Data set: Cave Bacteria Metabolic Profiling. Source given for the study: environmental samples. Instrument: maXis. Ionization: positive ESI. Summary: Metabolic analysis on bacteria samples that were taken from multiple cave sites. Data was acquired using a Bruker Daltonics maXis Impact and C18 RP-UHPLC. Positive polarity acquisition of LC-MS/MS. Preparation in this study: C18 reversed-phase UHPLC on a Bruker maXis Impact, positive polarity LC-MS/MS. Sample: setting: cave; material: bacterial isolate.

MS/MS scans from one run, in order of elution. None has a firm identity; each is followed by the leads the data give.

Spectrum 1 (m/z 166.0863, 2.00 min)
103.0538:100[C8H7+] 120.0808:81[C8H10N+] 91.0539:17[C7H7+] 121.0821:13 93.0685:12[C7H9+] 84.9571:10 79.0573:6 96.0794:5[C6H10N+] 92.0579:5 104.0608:5 118.0683:5 126.9706:5 119.0740:5 102.9705:5 129.1051:5 120.0108:5 120.0478:5 137.1034:5
ID: [M+H]+ of C9H11NO2; best candidate, uncertain: Phenylalanine, NC(Cc1ccccc1)C(=O)O.
Chance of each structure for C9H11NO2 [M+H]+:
  Phenylalanine, NC(Cc1ccccc1)C(=O)O: 64%
  something else: 36%

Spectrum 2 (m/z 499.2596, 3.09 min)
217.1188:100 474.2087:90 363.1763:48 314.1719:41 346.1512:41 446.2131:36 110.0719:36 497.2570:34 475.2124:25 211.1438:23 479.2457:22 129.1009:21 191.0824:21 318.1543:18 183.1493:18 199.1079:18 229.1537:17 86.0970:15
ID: Small ions: 86.0970 C5H12N+.

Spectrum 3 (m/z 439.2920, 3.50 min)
229.1552:100[C11H21N2O3+] 116.0705:35[C5H10NO2+] 183.1497:35[C10H19N2O+] 197.1289:18[C10H17N2O2+] 211.1442:12[C11H19N2O2+] 230.1580:11 215.1390:5[C10H19N2O3+] 326.2059:5[C16H28N3O4+] 184.1523:5 86.0964:4[C5H12N+]
ID: Ion C22H39N4O5+, likely [M+H]+ of C22H38N4O5; structure open. Likely class: Polypeptides. A better scan would help confirm this.
Chance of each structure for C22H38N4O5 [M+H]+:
  CCC(C)C(N)C(=O)N1CCCC1C(=O)NC(CC(C)C)C(=O)N1CCCC1C(=O)O (in silico): 6%
  CC(C)CC(N)C(=O)N1CCCC1C(=O)NC(CC(C)C)C(=O)N1CCCC1C(=O)O (in silico): 6%
  CCC(C)C(NC(=O)C1CCCN1C(=O)C(N)CC(C)C)C(=O)N1CCCC1C(=O)O (in silico): 4%
  something else: 84%

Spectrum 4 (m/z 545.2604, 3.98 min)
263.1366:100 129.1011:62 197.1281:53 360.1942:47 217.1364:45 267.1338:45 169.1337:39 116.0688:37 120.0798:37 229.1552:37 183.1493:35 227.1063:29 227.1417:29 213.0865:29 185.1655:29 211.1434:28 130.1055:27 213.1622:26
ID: Not annotated.

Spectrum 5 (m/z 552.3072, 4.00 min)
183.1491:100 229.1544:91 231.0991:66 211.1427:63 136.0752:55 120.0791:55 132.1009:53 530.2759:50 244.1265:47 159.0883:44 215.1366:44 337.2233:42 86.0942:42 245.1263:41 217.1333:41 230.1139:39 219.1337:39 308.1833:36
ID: No annotation.

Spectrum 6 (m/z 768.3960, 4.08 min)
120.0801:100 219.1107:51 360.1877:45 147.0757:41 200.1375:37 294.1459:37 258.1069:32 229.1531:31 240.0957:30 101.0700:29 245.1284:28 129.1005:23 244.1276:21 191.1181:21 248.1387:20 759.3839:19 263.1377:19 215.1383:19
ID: Small ions: 101.0700 C4H9N2O+.

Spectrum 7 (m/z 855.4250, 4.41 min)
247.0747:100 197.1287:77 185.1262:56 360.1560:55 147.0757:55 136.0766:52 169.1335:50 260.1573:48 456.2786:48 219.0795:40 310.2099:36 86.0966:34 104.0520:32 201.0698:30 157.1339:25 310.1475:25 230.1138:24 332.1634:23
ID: Small ions: 86.0966 C5H12N+. Often a marker: 86.0966 (leucine or isoleucine immonium); isomers are possible.

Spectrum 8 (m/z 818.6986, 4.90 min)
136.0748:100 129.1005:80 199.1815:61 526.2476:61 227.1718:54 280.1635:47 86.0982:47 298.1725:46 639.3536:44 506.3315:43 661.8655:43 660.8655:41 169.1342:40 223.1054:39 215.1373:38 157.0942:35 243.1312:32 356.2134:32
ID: Small ions: 86.0982 C5H12N+. Often a marker: 86.0982 (leucine or isoleucine immonium); isomers are possible.

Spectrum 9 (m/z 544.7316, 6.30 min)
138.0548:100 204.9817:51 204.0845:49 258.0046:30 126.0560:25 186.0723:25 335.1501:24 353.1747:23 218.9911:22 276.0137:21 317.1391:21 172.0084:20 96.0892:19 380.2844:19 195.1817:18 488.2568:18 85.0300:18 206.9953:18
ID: Small ions: 85.0300 C4H5O2+.

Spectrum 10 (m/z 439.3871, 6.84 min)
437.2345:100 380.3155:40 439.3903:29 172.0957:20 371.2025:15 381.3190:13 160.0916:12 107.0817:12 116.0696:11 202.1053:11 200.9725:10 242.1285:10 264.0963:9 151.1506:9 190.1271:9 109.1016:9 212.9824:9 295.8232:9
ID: Precursor loses C3H9N to 380.3155. Small ions: 116.0696 C5H10NO2+.

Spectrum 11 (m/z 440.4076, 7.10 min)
340.3212:100[C21H42NO2+] 283.2625:63[C18H35O2+] 440.4112:56[C27H54NO3+ (precursor)] 102.0916:22[C5H12NO+] 284.2638:21 341.3228:20 300.2883:17[C18H38NO2+] 438.2416:7 123.1120:7 84.0813:7[C5H10N+] 85.0623:6 254.1003:6 87.0453:6[C4H7O2+] 262.0779:6 124.1242:6 205.0854:6 303.0569:5 96.0931:5
ID: Ion C27H54NO3+, likely [M+H]+ of C27H53NO3; structure open. Likely class: Fatty Acyls.
Chance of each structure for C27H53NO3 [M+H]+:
  CCCCCCCCCCCCCCCC(=O)OCCN1C(C)(C)CC(O)CC1(C)C (in silico): 21%
  something else: 79%

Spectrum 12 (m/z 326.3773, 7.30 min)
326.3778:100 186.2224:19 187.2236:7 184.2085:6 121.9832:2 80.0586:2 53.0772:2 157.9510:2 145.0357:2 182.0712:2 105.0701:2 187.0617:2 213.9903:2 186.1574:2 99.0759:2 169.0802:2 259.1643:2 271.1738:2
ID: [M]+ of C22H48N; a weak lead is Didecyl-dimethylammonium, CCCCCCCCCC[N+](C)(C)CCCCCCCCCC or something close to it.

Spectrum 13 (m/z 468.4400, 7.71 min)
368.3516:100[C23H46NO2+] 311.2939:89[C20H39O2+] 468.4397:53[C29H58NO3+ (precursor)] 328.3195:35[C20H42NO2+] 369.3558:26 312.2964:22 172.0926:16 102.0894:10 370.3608:9 140.0332:9 169.0777:9 443.3238:9 329.3231:9 190.1231:8 107.0517:8 313.3022:8 466.2375:8 85.0650:8[C5H9O+]
ID: [M+H]+ of C29H57NO3; a weak lead is CCCCCCCCCCCCCCCCCC(=O)OCCN1C(C)(C)CC(O)CC1(C)C or something close to it. Likely class: Fatty Acyls.
Chance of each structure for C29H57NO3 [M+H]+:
  CCCCCCCCCCCCCCCCCC(=O)OCCN1C(C)(C)CC(O)CC1(C)C: 57%
  something else: 43%

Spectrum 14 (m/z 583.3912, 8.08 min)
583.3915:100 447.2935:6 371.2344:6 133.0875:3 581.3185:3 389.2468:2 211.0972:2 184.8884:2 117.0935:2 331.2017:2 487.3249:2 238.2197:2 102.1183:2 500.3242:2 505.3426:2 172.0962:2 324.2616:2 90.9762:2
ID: Precursor loses C6H6 to 505.3426.

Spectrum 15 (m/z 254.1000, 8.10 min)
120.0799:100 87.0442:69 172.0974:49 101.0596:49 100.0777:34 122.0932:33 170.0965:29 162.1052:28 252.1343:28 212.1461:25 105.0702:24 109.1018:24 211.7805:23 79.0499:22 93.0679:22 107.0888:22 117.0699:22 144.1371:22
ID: Ranked ion formulas (unconfirmed): C12H16NO5+ 0.09. Small ions: 109.1018 C8H13+, 87.0442 C4H7O2+.
